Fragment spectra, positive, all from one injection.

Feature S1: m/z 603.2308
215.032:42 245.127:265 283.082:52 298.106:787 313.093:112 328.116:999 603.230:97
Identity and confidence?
Ion C31H36N2NaO9+, likely [M+Na]+ of C31H36N2O9; structure open. tR 548 s.
Peak formulas, by exact mass: 215.032 = C10H8NaO4+; 245.127 = C12H18N2NaO2+; 298.106 = C15H17NNaO4+; 313.093 = C15H16NNaO5+•; 328.116 = C16H19NNaO5+; 603.230 = C31H36N2NaO9+ precursor
Chance of each structure for C31H36N2O9 [M+Na]+: COc1cc2c(cc1C1C(C(=O)N3CCCC3)C(c3cc4c(c(OC)c3OC)OCO4)C1C(=O)N1CCCC1)OCO2 (17%); COc1cc2c(cc1C1C(C(=O)N3CCCC3)C(c3cc4c(cc3OC)OCO4)C1C(=O)N1CCC(OC)C1)OCO2 (5%); not listed (78%)

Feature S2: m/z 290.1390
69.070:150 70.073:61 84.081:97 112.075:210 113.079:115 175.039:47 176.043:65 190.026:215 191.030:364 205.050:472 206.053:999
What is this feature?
The ion is C16H20NO4+. Much of the strong signal is not assigned to this ion. tR 550 s.

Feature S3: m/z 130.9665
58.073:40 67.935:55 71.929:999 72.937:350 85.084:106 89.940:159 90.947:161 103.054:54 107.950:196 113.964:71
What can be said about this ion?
Likely inorganic or metal-containing ion. tR 539 s.

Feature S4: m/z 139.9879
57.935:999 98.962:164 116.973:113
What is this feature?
Likely inorganic or metal-containing ion. tR 552 s.

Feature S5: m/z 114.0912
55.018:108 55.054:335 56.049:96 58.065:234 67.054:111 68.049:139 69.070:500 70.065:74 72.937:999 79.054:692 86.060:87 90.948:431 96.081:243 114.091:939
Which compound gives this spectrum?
Ion C6H12NO+, likely [M+H]+ of C6H11NO; structure open. tR 543 s.
Peak formulas, by exact mass: 55.018 = C3H3O+ (loss of C3H9N); 55.054 = C4H7+ (loss of C2H5NO); 56.049 = C3H6N+ (loss of C3H6O); 58.065 = C3H8N+ (loss of C3H4O); 67.054 = C5H7+ (loss of CH5NO); 68.049 = C4H6N+ (loss of C2H6O); 69.070 = C5H9+ (loss of CH3NO); 70.065 = C4H8N+ (loss of C2H4O); 79.054 = C6H7+ (loss of H2O + NH3); 86.060 = C4H8NO+ (loss of C2H4); 96.081 = C6H10N+ (loss of H2O); 114.091 = C6H12NO+ precursor
Chance of each structure: Caprolactam, OC1=NCCCCC1 as [M+H]+ (12%); Aminocaproic acid, NCCCCCC(=O)O as [M+H-H2O]+ (4%); Leucine, CC(C)CC(N)C(=O)O as [M+H-H2O]+ (4%); 3-iminohexan-2-one, CCCC(=N)C(C)=O as [M+H]+ (3%); not listed (77%)

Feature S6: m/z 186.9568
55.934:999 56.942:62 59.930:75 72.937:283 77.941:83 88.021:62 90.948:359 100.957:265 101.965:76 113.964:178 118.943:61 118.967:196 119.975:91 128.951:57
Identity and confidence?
Likely inorganic or metal-containing ion. tR 548 s.

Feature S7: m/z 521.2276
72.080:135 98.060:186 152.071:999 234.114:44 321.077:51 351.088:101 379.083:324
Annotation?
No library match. Formula: undetermined. Small ions: 152.071 C8H10NO2+, 98.060 C5H8NO+, 72.080 C4H10N+. tR 552 s.

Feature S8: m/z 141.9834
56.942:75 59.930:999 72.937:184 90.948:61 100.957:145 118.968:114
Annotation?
Likely inorganic or metal-containing ion. tR 543 s.

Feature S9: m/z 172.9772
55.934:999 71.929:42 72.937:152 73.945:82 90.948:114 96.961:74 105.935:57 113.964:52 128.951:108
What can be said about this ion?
Likely inorganic or metal-containing ion. tR 542 s.

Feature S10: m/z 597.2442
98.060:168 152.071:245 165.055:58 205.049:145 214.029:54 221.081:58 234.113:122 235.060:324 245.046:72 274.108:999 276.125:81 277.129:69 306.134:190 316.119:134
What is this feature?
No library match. Formula: undetermined. Small ions: 152.071 C8H10NO2+, 98.060 C5H8NO+. tR 551 s.

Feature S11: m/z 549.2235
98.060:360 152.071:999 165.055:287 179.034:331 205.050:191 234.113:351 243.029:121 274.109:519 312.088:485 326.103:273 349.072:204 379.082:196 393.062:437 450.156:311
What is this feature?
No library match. Formula: undetermined. Small ions: 152.071 C8H10NO2+, 98.060 C5H8NO+. tR 546 s.

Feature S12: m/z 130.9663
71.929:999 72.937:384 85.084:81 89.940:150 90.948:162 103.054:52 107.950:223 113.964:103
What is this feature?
Likely inorganic or metal-containing ion. tR 548 s.

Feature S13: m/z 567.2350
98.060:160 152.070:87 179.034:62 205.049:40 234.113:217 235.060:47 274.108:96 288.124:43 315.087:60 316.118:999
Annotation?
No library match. Candidate ion formulas, none certain: C30H35N2O9+, score 0.10. Small ions: 152.070 C8H10NO2+, 98.060 C5H8NO+. tR 546 s.

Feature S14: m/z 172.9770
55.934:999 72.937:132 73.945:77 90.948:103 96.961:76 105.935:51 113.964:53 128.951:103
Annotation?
Likely inorganic or metal-containing ion. tR 546 s.

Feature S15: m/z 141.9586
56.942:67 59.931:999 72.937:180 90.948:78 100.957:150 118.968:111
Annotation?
Likely inorganic or metal-containing ion. tR 547 s.

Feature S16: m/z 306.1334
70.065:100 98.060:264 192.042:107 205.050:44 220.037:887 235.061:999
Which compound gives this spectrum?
[M+H]+ of C16H19NO5; a weak lead is COc1c(C=CC(=O)N2CCCC2)cc2c(c1OC)OCO2 or something close to it. tR 544 s.
Peak formulas, by exact mass: 70.065 = C4H8N+; 98.060 = C5H8NO+; 192.042 = C10H8O4+•; 205.050 = C11H9O4+; 220.037 = C11H8O5+•; 235.061 = C12H11O5+ (loss of C4H9N)
Chance of each structure for C16H19NO5 [M+H]+: COc1c(C=CC(=O)N2CCCC2)cc2c(c1OC)OCO2 (29%); COc1cc(C=CC(=O)N2CCCC2)c(OC)c2c1OCO2 (29%); not listed (42%)

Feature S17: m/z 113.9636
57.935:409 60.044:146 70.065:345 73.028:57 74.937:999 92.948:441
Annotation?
Likely inorganic or metal-containing ion. tR 544 s.

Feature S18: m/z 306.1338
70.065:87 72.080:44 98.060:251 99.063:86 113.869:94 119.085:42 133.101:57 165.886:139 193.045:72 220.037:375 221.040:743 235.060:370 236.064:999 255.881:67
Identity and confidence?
The ion is C16H20NO5+. Much of the strong signal is not assigned to this ion. tR 549 s.

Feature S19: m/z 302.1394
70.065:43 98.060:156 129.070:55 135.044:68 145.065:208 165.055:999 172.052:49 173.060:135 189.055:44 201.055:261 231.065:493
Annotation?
[M+H]+ of C17H19NO4; a weak lead is COc1cc2c(cc1C=CC=CC(=O)N1CCCC1)OCO2 or something close to it. Likely class: Benzodioxoles. tR 545 s.
Peak formulas, by exact mass: 70.065 = C4H8N+; 98.060 = C5H8NO+; 129.070 = C10H9+; 135.044 = C8H7O2+; 145.065 = C10H9O+; 165.055 = C9H9O3+; 173.060 = C11H9O2+; 189.055 = C11H9O3+; 201.055 = C12H9O3+; 231.065 = C13H11O4+ (loss of C4H9N)
Chance of each structure for C17H19NO4 [M+H]+: COc1cc2c(cc1C=CC=CC(=O)N1CCCC1)OCO2 (36%); not listed (64%)

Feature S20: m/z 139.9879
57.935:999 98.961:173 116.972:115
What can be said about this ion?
Likely inorganic or metal-containing ion. tR 545 s.

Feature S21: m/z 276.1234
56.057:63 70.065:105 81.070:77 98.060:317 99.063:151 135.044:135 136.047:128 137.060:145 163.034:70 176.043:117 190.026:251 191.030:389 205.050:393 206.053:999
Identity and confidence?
The ion is C15H18NO4+. Much of the strong signal is not assigned to this ion. tR 543 s.

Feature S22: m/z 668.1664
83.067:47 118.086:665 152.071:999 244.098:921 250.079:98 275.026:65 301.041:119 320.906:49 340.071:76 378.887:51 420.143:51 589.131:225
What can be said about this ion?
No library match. Formula: undetermined. Small ions: 152.071 C8H10NO2+, 118.086 C5H12NO2+. tR 546 s.

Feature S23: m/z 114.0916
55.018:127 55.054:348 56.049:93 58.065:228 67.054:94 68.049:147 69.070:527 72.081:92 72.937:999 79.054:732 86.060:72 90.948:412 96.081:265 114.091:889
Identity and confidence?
Ion C6H12NO+, likely [M+H]+ of C6H11NO; structure open. tR 548 s.
Peak formulas, by exact mass: 55.018 = C3H3O+ (loss of C3H9N); 55.054 = C4H7+ (loss of C2H5NO); 56.049 = C3H6N+ (loss of C3H6O); 58.065 = C3H8N+ (loss of C3H4O); 67.054 = C5H7+ (loss of CH5NO); 68.049 = C4H6N+ (loss of C2H6O); 69.070 = C5H9+ (loss of CH3NO); 72.081 = C4H10N+ (loss of C2H2O); 79.054 = C6H7+ (loss of H2O + NH3); 86.060 = C4H8NO+ (loss of C2H4); 96.081 = C6H10N+ (loss of H2O); 114.091 = C6H12NO+ precursor
Chance of each structure: Caprolactam, OC1=NCCCCC1 as [M+H]+ (12%); Aminocaproic acid, NCCCCCC(=O)O as [M+H-H2O]+ (4%); Leucine, CC(C)CC(N)C(=O)O as [M+H-H2O]+ (4%); 3-iminohexan-2-one, CCCC(=N)C(C)=O as [M+H]+ (3%); not listed (77%)

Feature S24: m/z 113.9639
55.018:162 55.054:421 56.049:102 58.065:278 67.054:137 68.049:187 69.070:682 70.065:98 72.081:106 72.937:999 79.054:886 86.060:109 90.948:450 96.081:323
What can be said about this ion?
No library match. Formula: undetermined. tR 548 s.

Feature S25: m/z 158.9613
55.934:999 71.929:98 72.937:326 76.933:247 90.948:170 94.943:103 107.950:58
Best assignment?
Likely inorganic or metal-containing ion. tR 549 s.

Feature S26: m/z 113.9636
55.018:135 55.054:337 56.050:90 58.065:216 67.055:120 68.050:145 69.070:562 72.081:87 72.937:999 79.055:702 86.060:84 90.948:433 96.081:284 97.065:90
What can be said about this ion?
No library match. Formula: undetermined. tR 542 s.

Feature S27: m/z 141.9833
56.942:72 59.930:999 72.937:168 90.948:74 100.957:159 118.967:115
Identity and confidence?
Likely inorganic or metal-containing ion. tR 547 s.

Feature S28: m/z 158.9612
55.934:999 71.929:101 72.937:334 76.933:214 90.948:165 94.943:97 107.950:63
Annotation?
Likely inorganic or metal-containing ion. tR 537 s.

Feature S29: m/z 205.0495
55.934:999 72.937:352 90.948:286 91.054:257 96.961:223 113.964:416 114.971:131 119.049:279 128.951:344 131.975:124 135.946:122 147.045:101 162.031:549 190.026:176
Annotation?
Ion formula probably C11H9O4+. May be an in-source fragment. Much of the strong signal is not assigned to this ion. tR 546 s.

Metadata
Organism: Piper
Instrument: Orbitrap ID-X
Preparation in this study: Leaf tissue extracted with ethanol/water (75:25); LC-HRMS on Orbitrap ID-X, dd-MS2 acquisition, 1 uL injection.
Extract: ethanol/water 75:25
Material: leaf
Method: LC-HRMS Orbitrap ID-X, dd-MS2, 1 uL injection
Dataset: Piper Plants LC-HRMS Screening
Tags: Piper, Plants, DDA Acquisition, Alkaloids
